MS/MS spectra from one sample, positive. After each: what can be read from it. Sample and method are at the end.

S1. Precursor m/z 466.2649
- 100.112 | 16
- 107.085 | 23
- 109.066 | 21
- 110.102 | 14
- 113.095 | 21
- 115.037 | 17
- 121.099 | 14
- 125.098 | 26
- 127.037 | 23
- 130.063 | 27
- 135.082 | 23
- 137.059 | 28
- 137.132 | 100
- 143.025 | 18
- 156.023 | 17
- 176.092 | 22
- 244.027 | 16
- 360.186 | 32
Best ion formula, uncertain: C21H40NO10+. (p = 0.76). It comes off at 355 s.
Annotated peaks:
- m/z 360.186 C13H30NO10+ loss of C8H10
- m/z 176.092 C7H14NO4+
- m/z 137.132 C10H17+
- m/z 137.059 C8H9O2+
- m/z 113.095 C7H13O+
- m/z 107.085 C8H11+

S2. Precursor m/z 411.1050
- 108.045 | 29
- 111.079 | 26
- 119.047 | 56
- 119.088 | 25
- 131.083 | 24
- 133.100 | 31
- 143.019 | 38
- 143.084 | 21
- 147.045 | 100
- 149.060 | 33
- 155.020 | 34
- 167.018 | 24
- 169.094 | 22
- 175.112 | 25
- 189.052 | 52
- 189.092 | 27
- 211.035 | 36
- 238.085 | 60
Best ion formula, uncertain: C20H20NaO8+. This scan alone may not settle the call. It comes off at 347 s.

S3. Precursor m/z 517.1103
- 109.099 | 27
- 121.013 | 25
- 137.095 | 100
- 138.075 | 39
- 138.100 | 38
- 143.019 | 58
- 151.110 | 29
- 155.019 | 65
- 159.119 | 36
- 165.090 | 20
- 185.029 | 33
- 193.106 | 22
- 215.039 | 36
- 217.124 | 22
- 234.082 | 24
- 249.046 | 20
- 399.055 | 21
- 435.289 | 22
Unknown. It comes off at 351 s.

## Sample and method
Organism: Oldenlandia diffusa
Acquired on: 6545 Q-TOF LC/MS
Preparation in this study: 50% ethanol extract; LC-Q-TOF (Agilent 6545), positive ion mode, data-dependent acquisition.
Extract: 50% ethanol
Material: herbal medicine (traditional Chinese medicine) extract
Project: TCM BHSSC 50% EtOH extract Positive ion data
